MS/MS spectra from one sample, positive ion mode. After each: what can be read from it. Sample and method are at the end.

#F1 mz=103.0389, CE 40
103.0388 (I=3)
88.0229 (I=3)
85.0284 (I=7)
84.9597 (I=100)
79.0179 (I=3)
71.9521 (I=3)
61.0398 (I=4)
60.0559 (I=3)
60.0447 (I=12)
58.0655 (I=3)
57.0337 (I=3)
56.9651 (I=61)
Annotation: Ion formula C4H7O3+; adduct and structure open. A better scan would help confirm this. Some main peaks are unassigned, so the spectrum may be mixed. The spectrum may be mixed. Retention time: 136 s.

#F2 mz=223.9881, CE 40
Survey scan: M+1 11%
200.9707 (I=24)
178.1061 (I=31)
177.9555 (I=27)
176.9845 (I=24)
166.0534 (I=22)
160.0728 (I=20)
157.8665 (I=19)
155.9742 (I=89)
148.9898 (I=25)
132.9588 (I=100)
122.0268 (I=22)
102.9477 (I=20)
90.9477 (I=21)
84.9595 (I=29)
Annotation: Reads as inorganic or metal-containing ion. Retention time: 137 s.

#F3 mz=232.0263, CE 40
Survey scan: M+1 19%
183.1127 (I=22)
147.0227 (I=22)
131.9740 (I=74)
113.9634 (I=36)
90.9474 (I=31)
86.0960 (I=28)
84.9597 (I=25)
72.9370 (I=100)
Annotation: Reads as inorganic or metal-containing ion. Retention time: 137 s.

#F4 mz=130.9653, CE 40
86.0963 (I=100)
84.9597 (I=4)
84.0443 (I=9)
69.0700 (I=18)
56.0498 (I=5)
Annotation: Reads as inorganic or metal-containing ion. A better scan would help confirm this. Retention time: 137 s.

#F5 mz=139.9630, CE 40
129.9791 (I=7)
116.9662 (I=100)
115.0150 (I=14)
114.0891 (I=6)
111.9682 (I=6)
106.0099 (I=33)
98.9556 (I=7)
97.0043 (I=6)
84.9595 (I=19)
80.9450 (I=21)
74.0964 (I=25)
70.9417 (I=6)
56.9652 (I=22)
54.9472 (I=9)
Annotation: Reads as inorganic or metal-containing ion. The spectrum may be mixed. Retention time: 137 s.

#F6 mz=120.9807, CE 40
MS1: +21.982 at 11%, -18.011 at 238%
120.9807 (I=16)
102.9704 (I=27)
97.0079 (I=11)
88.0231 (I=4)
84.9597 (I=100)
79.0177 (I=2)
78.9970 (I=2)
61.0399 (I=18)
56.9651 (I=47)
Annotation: Reads as inorganic or metal-containing ion. Retention time: 138 s.

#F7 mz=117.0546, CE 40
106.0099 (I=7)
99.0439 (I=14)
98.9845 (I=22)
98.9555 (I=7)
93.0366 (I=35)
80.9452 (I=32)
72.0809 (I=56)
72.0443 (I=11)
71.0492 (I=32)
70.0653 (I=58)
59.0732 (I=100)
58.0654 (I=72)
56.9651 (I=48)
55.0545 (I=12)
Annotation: Neutral losses: CH2O2 to 71.0492. The spectrum may be mixed. Retention time: 138 s.

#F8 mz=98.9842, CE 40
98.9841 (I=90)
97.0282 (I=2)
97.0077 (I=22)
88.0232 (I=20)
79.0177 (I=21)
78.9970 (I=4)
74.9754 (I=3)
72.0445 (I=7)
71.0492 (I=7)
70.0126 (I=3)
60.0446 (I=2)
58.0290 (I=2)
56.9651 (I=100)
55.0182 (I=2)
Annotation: No confident match or formula. The spectrum may be mixed. Retention time: 139 s.

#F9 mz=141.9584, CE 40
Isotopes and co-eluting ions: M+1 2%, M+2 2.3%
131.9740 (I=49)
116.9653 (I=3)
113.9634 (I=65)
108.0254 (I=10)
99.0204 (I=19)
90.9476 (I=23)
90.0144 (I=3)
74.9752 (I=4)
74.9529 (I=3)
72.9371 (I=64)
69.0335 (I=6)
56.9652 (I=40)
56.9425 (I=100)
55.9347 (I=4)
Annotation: Reads as inorganic or metal-containing ion. Retention time: 140 s.

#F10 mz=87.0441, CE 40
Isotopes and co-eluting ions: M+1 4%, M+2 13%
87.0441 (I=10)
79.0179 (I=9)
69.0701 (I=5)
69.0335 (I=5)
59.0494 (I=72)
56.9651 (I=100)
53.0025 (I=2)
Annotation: Likely formula C4H6O2 ([M+H]+, ion C4H7O2+). Some main peaks are unassigned, so the spectrum may be mixed. Retention time: 140 s.

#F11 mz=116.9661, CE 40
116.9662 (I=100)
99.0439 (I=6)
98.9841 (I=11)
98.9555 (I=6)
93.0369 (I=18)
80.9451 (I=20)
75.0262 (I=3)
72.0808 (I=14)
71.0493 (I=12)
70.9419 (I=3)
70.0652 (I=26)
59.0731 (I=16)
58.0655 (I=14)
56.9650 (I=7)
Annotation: Reads as inorganic or metal-containing ion. A better scan would help confirm this. The spectrum may be mixed. Retention time: 143 s.

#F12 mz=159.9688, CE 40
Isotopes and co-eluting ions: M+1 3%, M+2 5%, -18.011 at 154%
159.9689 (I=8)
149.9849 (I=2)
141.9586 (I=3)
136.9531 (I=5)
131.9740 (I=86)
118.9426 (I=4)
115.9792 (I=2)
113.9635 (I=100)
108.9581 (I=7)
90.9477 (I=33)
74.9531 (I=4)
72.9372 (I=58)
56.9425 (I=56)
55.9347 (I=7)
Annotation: Reads as inorganic or metal-containing ion. Retention time: 143 s.

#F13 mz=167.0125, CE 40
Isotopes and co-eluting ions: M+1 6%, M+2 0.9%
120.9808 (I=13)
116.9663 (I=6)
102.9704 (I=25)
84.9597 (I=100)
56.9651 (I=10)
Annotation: Reads as inorganic or metal-containing ion. Retention time: 144 s.

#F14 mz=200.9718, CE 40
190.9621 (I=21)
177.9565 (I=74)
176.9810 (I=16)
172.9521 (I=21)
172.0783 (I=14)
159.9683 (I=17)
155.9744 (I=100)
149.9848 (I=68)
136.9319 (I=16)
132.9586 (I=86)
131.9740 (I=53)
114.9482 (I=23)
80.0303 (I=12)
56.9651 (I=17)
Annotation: Reads as inorganic or metal-containing ion. The spectrum may be mixed. Retention time: 144 s.

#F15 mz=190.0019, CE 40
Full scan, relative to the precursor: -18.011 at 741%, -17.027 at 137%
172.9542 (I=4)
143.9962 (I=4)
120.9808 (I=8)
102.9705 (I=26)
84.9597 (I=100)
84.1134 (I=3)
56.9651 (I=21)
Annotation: Reads as inorganic or metal-containing ion. Retention time: 145 s.

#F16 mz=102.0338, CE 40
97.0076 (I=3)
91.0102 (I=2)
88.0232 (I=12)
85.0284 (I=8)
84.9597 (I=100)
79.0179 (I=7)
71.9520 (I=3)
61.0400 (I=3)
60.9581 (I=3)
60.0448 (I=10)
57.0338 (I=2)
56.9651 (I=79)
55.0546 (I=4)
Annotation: Not annotated. The spectrum may be mixed. Retention time: 145 s.

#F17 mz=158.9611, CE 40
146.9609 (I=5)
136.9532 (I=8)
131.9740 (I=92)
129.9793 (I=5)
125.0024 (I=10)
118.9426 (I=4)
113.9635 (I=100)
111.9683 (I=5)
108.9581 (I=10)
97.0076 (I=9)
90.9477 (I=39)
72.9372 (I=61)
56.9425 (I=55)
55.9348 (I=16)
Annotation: Reads as inorganic or metal-containing ion. Retention time: 145 s.

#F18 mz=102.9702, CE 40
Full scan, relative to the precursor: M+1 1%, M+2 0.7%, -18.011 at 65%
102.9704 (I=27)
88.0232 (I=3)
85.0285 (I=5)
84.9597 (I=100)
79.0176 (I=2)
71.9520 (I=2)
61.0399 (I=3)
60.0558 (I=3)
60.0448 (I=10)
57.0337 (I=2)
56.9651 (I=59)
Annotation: Neutral losses: H2O to 84.9597, CH2O2 to 56.9651. Retention time: 146 s.

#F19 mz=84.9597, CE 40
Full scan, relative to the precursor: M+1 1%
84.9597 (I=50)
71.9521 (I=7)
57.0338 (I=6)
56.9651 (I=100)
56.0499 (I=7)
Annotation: Neutral losses: CO to 56.9651. Retention time: 146 s.

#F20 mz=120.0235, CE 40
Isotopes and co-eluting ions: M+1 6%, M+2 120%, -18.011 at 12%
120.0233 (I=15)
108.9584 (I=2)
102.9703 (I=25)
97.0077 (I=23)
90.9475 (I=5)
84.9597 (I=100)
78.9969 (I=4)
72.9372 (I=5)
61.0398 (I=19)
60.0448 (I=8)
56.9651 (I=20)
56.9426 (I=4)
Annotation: Reads as inorganic or metal-containing ion. Retention time: 147 s.

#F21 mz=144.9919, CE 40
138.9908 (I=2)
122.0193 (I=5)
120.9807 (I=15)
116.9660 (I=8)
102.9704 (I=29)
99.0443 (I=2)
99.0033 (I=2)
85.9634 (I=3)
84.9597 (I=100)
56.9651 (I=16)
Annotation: Reads as inorganic or metal-containing ion. The spectrum may be mixed. Retention time: 147 s.

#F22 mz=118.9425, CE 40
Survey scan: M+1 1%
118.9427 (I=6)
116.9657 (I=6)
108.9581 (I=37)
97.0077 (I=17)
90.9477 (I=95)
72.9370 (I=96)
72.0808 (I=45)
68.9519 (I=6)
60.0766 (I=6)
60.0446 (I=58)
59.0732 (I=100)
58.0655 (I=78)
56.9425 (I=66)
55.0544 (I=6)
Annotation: Probably not a sample metabolite as such: iron adduct ion, FeCH3O3+. Retention time: 147 s.

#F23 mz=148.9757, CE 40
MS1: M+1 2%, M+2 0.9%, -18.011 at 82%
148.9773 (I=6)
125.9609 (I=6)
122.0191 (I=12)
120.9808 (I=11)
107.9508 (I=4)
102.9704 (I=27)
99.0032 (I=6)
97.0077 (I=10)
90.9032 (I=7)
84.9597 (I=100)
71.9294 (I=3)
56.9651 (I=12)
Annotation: Reads as inorganic or metal-containing ion. Retention time: 148 s.

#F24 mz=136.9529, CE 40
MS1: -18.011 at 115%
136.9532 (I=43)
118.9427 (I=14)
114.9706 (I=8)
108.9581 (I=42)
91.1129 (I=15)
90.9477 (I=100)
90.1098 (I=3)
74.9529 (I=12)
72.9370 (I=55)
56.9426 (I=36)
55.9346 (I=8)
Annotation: Reads as inorganic or metal-containing ion. Retention time: 148 s.

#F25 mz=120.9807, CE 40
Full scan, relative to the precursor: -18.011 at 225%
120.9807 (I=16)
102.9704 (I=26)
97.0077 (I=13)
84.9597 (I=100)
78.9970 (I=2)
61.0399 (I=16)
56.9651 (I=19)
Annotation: Reads as inorganic or metal-containing ion. Retention time: 148 s.

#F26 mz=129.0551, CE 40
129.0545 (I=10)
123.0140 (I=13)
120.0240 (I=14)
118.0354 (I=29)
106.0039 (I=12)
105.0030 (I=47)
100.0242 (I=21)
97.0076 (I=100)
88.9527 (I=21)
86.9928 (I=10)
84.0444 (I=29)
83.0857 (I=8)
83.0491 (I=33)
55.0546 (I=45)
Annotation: Neutral losses: CH2O2 to 83.0491, C2H2O3 to 55.0546. The spectrum may be mixed. Retention time: 149 s.

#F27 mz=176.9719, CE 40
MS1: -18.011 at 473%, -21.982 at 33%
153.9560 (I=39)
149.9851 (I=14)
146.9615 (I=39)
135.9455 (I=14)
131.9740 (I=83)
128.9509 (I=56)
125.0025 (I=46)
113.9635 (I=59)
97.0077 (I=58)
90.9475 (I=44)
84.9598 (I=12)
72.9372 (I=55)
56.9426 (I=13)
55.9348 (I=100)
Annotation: Reads as inorganic or metal-containing ion. Retention time: 149 s.

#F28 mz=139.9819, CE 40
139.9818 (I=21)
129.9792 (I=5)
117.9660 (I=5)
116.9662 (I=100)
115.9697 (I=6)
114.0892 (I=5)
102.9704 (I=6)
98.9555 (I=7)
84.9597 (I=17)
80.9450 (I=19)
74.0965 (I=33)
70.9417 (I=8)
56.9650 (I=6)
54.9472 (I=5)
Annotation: Reads as inorganic or metal-containing ion. The spectrum may be mixed. Retention time: 149 s.

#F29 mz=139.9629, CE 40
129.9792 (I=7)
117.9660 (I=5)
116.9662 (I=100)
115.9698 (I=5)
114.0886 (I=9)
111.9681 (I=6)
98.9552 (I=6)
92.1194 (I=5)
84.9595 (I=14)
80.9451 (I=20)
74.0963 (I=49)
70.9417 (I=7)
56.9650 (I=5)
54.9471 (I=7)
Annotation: Reads as inorganic or metal-containing ion. The spectrum may be mixed. Retention time: 150 s.

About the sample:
Source: Canis lupus familiaris
MS platform: Thermo Q Exactive Orbitrap
Run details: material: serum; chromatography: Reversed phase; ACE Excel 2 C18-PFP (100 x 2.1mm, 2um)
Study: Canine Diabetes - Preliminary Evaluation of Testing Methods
